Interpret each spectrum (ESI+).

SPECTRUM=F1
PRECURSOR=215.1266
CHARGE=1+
215.1260/0.65 "precursor",197.1159/0.13 "C11H17O3+ (H2O lost)",183.1004/1.00 "C10H15O3+ (CH4O lost)"
179.1056/0.10 "C11H15O2+ (2 H2O lost)",169.1212/0.05 "C10H17O2+ (CH2O2 lost)",165.0900/0.81 "C10H13O2+ (CH6O2 lost)"
161.0949/0.13 "C11H13O+ (3 H2O lost)",155.1056/0.19 "C9H15O2+ (C2H4O2 lost)",151.1108/0.41 "C10H15O+ (CH2O2 + H2O lost)"
141.0901/0.63 "C8H13O2+ (C3H6O2 lost)",137.0952/0.22 "C9H13O+ (C2H6O3 lost)",133.1003/0.67 "C10H13+ (CH6O4 lost)"
129.0902/0.12 "C7H13O2+ (C4H6O2 lost)",123.0796/0.18 "C8H11O+ (C3H8O3 lost)",119.0848/0.07 "C9H11+ (C2H8O4 lost)"
113.0588/0.04 "C6H9O2+",109.1005/0.21 "C8H13+",109.0641/0.07 "C7H9O+"
107.0849/0.08 "C8H11+",105.0693/0.07 "C8H9+",97.0642/0.04
95.0849/0.12 "C7H11+",95.0485/0.04 "C6H7O+",93.0692/0.06 "C7H9+"
91.0536/0.11 "C7H7+",81.0694/0.09 "C6H9+",67.0539/0.07 "C5H7+"
57.0334/0.05 "C3H5O+"
-> Ion formula C11H19O4+; adduct and structure open. A better scan would help confirm this. Elutes at 5.5 min.

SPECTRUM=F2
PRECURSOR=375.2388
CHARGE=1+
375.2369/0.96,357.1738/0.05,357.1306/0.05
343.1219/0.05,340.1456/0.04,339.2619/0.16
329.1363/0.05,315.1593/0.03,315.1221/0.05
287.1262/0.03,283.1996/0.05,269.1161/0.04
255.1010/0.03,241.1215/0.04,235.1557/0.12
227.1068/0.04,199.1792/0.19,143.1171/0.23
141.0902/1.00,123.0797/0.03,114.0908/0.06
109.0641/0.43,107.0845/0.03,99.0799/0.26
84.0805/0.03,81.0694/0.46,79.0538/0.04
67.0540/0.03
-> Losses from the precursor: HCl to 339.2619. Small ions: 143.1171 C7H15N2O+, 141.0902 C8H13O2+, 114.0908 C6H12NO+, 109.0641 C7H9O+, 99.0799 C6H11O+, 81.0694 C6H9+. Elutes at 5.4 min.

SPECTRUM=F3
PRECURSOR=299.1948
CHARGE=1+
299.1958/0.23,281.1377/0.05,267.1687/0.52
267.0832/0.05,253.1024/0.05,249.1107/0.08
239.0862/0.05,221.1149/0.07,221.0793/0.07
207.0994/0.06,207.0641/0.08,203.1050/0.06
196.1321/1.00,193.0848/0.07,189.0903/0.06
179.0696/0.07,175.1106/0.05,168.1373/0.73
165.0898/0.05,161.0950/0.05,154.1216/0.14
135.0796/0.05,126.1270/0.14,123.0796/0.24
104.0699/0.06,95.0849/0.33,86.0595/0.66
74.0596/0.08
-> Losses from the precursor: CH4O to 267.1687. Ranked ion formulas (unconfirmed): C15H27N2O4+ (score 0.51, explains 75%). If right, neutral C15H26N2O4, [M+H]+. If C15H27N2O4+: assigned ions: 267.1687 C14H23N2O3+, 207.0994 C12H15O3+, 203.1050 C13H15O2+, 196.1321 C11H18NO2+, 189.0903 C12H13O2+, 175.1106 C12H15O+, 168.1373 C10H18NO+, 165.0898 C10H13O2+, 161.0950 C11H13O+, 154.1216 C9H16NO+, 135.0796 C9H11O+, 126.1270 C8H16N+, 123.0796 C8H11O+, 104.0699 C4H10NO2+, 95.0849 C7H11+, 86.0595 C4H8NO+, 74.0596 C3H8NO+. Elutes at 5.2 min.

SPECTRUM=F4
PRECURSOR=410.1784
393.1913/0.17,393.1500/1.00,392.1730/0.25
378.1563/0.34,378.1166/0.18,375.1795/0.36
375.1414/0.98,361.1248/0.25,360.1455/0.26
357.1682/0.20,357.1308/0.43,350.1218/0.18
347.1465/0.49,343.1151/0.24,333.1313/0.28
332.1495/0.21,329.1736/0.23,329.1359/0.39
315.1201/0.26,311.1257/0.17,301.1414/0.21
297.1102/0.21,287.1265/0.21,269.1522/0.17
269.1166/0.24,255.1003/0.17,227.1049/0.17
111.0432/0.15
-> Losses from the precursor: H2O + NH3 to 375.1414. Small ions: 111.0432 C6H7O2+. Elutes at 5.3 min.

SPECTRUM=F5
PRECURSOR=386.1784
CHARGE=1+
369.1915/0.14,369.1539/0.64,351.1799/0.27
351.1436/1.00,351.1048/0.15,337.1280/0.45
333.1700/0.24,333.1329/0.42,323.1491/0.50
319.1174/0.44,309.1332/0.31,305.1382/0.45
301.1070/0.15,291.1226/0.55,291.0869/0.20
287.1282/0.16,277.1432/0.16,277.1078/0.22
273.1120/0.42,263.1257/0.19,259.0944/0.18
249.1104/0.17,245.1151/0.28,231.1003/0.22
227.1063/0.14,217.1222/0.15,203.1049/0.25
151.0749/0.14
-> Ion formula C18H28NO8+; adduct and structure open. A better scan would help confirm this. Elutes at 5.3 min.

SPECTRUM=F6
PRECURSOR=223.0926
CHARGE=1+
223.0929/1.00 "precursor",205.1210/0.08,205.0837/0.02
195.1005/0.04,191.1049/0.03,191.0689/0.05
187.1108/0.02,177.1263/0.04,177.0899/0.04
165.0899/0.03 "C10H13O2+ (H3NaO2 lost)",163.1106/0.06,163.0743/0.20 "C10H11O2+ (H5NaO2 lost)"
159.1157/0.02,149.0951/0.03 "C10H13O+ (H3NaO3 lost)",149.0584/0.03 "C9H9O2+ (CH7NaO2 lost)"
145.1004/0.04,135.1156/0.02,135.0797/0.23 "C9H11O+ (CH5NaO3 lost)"
131.0849/0.02 "C10H11+ (H5NaO4 lost)",123.0797/0.02 "C8H11O+",121.1003/0.03 "C9H13+"
121.0640/0.14 "C8H9O+",119.0850/0.02 "C9H11+",117.0694/0.02 "C9H9+"
107.0849/0.05 "C8H11+",93.0693/0.03 "C7H9+",83.0487/0.02 "C5H7O+"
72.9068/0.02
-> Likely formula C10H16O4 ([M+Na]+, ion C10H16NaO4+). Elutes at 5.3 min.
Ranked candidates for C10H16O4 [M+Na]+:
  10% Camphoric acid, CC1(C(=O)O)CCC(C(=O)O)C1(C)C
  90% not listed

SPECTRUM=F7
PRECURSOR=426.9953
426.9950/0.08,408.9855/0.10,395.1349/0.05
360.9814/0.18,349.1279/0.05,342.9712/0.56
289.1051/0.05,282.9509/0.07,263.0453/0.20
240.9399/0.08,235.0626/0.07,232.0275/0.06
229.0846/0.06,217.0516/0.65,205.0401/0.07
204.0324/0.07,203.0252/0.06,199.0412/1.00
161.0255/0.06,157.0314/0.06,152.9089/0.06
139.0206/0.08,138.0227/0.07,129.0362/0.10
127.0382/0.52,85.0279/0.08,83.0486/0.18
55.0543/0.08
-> Small ions: 127.0382 C6H7O3+, 85.0279 C4H5O2+, 83.0486 C5H7O+, 55.0543 C4H7+. Elutes at 5.3 min.

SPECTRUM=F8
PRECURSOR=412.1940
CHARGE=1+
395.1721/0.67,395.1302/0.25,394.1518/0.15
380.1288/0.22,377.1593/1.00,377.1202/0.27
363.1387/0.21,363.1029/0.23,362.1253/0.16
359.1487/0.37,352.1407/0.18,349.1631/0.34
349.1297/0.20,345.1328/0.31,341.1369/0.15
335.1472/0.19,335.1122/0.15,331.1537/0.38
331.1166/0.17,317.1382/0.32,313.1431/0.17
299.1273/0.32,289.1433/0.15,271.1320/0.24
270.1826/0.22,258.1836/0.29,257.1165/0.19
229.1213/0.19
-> Tentative composition C20H30NO8+. Another ion of the same compound would help confirm this. Elutes at 5.3 min.

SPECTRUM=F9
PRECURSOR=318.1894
301.1266/0.07,300.2284/0.06,300.1234/0.04
283.1519/0.05 "C15H23O5+ (H2O + NH3 lost)",283.1160/0.07,269.1357/0.03
269.1004/0.11,265.1418/0.04 "C15H21O4+ (2 H2O + NH3 lost)",258.1136/0.04
255.1213/0.07 "C13H19O5+ (C2H9NO lost)",251.1263/0.04 "C14H19O4+ (CH9NO2 lost)",251.0900/0.10
241.1056/0.16 "C12H17O5+ (C3H11NO lost)",223.0953/0.12 "C12H15O4+ (C3H13NO2 lost)",219.0639/0.04
209.0792/0.07,196.1321/1.00 "C11H18NO2+",195.1005/0.04
191.0694/0.06,181.0848/0.06,167.0696/0.03
163.0745/0.04 "C10H11O2+",153.0901/0.04,150.0908/0.07 "C9H12NO+"
139.0746/0.05 "C8H11O2+",82.0647/0.15,72.0430/0.06
70.0648/0.09
-> Tentative composition C15H28NO6+. Elutes at 5.4 min.

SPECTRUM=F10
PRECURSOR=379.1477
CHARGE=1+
379.1462/1.00 "precursor",361.1652/0.04,361.1216/0.02
351.1530/0.22 "C17H23N2O6+ (CO lost)",347.1157/0.04,333.1351/0.03
330.0943/0.02 "C17H16NO6+ (CH7NO lost)",319.1254/0.09,315.1569/0.02
309.1426/0.04 "C15H21N2O5+ (C3H2O2 lost)",305.1100/0.05,304.1156/0.03 "C16H18NO5+ (C2H5NO2 lost)"
303.1307/0.02,301.1126/0.05,291.1322/0.42 "C15H19N2O4+ (C3H4O3 lost)"
287.0970/0.02,277.1173/0.04 "C14H17N2O4+",273.1223/0.09 "C15H17N2O3+"
259.1074/0.12,254.1007/0.02 "C12H16NO5+",249.1227/0.04 "C13H17N2O3+"
245.0896/0.05,241.0948/0.05 "C14H13N2O2+",236.0900/0.03 "C12H14NO4+"
227.1052/0.02 "C15H15O2+",217.0980/0.05,213.0896/0.02 "C14H13O2+"
199.1103/0.02 "C14H15O+"
-> Tentative composition C18H23N2O7+. Elutes at 5.4 min.

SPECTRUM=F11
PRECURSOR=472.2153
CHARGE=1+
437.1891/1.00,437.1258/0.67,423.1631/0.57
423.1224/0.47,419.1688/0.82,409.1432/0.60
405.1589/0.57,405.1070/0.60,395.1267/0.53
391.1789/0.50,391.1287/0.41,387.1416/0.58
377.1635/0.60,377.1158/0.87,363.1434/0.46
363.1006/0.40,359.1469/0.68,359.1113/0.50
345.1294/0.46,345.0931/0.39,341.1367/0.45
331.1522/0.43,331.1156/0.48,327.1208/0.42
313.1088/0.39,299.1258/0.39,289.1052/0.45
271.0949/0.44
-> Likely formula C22H30O10 ([M+NH4]+, ion C22H34NO10+). Some main peaks are unassigned, so the spectrum may be mixed. Elutes at 5.3 min.

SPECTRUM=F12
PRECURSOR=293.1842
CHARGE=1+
293.1839/0.10 "precursor",275.1274/0.06,261.1128/0.03
247.1311/0.06 "C15H19O3+ (CH6N2 lost)",233.1650/0.03,233.1145/0.07
233.0780/0.04,229.1210/0.04,219.0990/0.03
215.1052/0.05 "C14H15O2+ (C2H10N2O lost)",215.0697/0.02,205.1209/0.03
205.0837/0.03,201.1266/0.02,201.0895/0.04
191.1053/0.03,191.0685/0.03,187.1106/0.05 "C13H15O+"
187.0743/0.04,173.0950/0.05 "C12H13O+",161.0955/0.03
159.1160/0.03,159.0794/0.03,146.1167/0.35 "C7H16NO2+"
145.1006/0.03,133.1005/0.02,120.0801/1.00 "C8H10N+"
86.0959/0.18 "C5H12N+"
-> Tentatively COC(=O)C(CC(C)C)NC(=O)C(N)Cc1ccccc1 or a related isomer (C16H24N2O3, [M+H]+). Elutes at 5.3 min.
Ranked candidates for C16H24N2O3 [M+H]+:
  30% COC(=O)C(CC(C)C)NC(=O)C(N)Cc1ccccc1
  70% not listed

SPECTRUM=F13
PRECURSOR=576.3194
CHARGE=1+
576.3278/0.05,161.0798/0.11 "C7H13O4+",117.0539/1.00 "C5H9O3+"
89.0591/0.02,59.0491/0.21 "C3H7O+"
-> Tentatively COC(=O)COCCOCCOCCOCCOCCOCCOCCOCCOCCOCC(=O)OC (C24H46O14, [M+NH4]+). Likely class: Carboxylic acids and derivatives. Elutes at 5.4 min.
Ranked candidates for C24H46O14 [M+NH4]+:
  55% COC(=O)COCCOCCOCCOCCOCCOCCOCCOCCOCCOCC(=O)OC
  8% O=C(O)CCOCCOCCOCCOCCOCCOCCOCCOCCOCCOCCC(=O)O
  37% not listed

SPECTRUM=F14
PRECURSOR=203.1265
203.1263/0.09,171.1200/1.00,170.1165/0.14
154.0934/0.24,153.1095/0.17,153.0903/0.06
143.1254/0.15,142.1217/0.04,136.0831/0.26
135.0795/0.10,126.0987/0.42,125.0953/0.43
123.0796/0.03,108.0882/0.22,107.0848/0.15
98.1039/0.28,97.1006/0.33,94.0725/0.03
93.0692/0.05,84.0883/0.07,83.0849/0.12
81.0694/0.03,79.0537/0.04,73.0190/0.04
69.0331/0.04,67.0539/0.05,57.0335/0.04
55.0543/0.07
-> Ion formula C10H19O4+; adduct and structure open. Some main peaks are unassigned, so the spectrum may be mixed. Elutes at 5.3 min.

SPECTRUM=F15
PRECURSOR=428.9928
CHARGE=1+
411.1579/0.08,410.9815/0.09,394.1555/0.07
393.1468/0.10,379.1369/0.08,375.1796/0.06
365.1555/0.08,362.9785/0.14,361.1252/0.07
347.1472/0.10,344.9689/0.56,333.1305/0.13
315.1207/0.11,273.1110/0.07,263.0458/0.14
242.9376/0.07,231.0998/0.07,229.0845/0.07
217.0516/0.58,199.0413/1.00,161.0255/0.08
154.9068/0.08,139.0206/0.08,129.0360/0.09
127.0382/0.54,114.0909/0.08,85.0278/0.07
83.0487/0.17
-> Small ions: 127.0382 C6H7O3+, 114.0909 C6H12NO+, 85.0278 C4H5O2+, 83.0487 C5H7O+. Elutes at 5.4 min.

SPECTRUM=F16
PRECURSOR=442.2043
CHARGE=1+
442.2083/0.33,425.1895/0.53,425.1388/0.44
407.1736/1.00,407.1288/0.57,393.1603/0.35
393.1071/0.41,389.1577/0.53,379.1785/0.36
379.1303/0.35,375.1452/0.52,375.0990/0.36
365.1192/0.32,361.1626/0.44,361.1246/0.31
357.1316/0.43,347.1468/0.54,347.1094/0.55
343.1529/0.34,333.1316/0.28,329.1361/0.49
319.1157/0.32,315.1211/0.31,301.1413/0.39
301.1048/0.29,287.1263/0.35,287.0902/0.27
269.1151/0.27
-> Ion formula C21H32NO9+; adduct and structure open. A better scan would help confirm this. Elutes at 5.3 min.

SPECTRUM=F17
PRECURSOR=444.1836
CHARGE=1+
427.1567/0.07 "C20H27O10+ (NH3 lost)",409.1431/0.16,395.1296/0.09
391.1808/0.06,391.1291/0.07,381.1542/0.06
377.1201/0.09 "C19H21O8+ (CH9NO2 lost)",367.1367/0.05 "C18H23O8+ (C2H7NO2 lost)",363.1409/0.08 "C19H23O7+ (CH7NO3 lost)"
359.1097/0.04 "C19H19O7+ (CH11NO3 lost)",349.1255/0.08 "C18H21O7+ (C2H9NO3 lost)",335.1097/0.05 "C17H19O7+"
331.1153/0.09 "C18H19O6+",317.0992/0.05 "C17H17O6+",303.1205/0.07 "C17H19O5+"
299.1257/0.04 "C18H19O4+",289.1051/0.04,285.1095/0.05 "C17H17O4+"
271.0941/0.05,202.1062/1.00 "C9H16NO4+",145.0487/0.16 "C6H9O4+"
123.1159/0.18 "C9H15+",102.0907/0.04,101.0227/0.06 "C4H5O3+"
89.0591/0.06 "C4H9O2+",84.0803/0.04,81.0694/0.06 "C6H9+"
59.0490/0.09 "C3H7O+"
-> Tentative composition C20H30NO10+. Elutes at 5.2 min.

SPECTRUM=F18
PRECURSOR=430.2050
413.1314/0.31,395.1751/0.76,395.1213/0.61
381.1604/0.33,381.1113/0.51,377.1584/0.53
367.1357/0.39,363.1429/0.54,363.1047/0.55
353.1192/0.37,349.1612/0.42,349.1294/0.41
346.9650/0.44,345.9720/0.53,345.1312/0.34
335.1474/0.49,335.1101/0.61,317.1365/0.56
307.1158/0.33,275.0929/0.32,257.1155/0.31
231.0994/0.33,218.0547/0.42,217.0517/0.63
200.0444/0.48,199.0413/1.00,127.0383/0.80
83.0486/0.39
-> Ion formula C20H32NO9+; adduct and structure open. Elutes at 5.4 min.

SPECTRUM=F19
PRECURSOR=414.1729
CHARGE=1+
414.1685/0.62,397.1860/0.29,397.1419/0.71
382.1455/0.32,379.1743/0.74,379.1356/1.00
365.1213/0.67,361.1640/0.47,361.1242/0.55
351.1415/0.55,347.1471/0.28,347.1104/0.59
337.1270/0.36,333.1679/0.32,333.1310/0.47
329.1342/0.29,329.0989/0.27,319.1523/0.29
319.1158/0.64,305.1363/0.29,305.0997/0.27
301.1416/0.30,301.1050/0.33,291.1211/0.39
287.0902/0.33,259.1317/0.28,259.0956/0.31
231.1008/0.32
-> Losses from the precursor: CH4O to 382.1455, H2O + NH3 to 379.1356. Elutes at 5.3 min.

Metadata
Source given for the study: environmental samples
Run details: extract: PPL solid-phase extraction; method: laboratory 30; material: marine dissolved organic matter, PPL extract
Study: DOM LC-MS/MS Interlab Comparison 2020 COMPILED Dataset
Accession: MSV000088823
